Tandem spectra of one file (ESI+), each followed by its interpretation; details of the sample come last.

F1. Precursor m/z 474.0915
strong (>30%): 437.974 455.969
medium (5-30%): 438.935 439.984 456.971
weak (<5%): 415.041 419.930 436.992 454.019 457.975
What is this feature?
Likely inorganic or metal-containing ion. Estimated probability 0.65. Elutes at 73 s.

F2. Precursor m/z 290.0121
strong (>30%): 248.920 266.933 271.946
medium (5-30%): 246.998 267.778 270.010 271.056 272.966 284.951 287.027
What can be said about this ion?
Likely inorganic or metal-containing ion. Estimated probability 0.65. Elutes at 141 s.

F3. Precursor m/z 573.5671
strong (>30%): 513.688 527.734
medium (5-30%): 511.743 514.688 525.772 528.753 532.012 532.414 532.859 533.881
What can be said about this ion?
Likely inorganic or metal-containing ion. Estimated probability 0.65. Elutes at 1122 s.

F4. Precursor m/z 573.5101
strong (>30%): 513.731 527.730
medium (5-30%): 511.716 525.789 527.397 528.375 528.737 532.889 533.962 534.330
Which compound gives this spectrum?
Likely inorganic or metal-containing ion. Estimated probability 0.65. Elutes at 1130 s.

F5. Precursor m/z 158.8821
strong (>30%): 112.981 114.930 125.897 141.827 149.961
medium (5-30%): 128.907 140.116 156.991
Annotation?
Likely inorganic or metal-containing ion. Estimated probability 0.65. Elutes at 1140 s.

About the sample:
Organism: Fungi
MS platform: amaZon X
Preparation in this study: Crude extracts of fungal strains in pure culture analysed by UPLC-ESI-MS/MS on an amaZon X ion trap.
Study design: Crude extracts of many fungal strains isolated from plant root endosphere were profiled by UPLC-ESI-MS/MS for chemotaxonomy. Each run is a different strain in pure culture.
Method: UPLC-ESI-MS/MS, amaZon X
Material: crude extract of pure fungal culture
Setting: root endosphere isolate
Study: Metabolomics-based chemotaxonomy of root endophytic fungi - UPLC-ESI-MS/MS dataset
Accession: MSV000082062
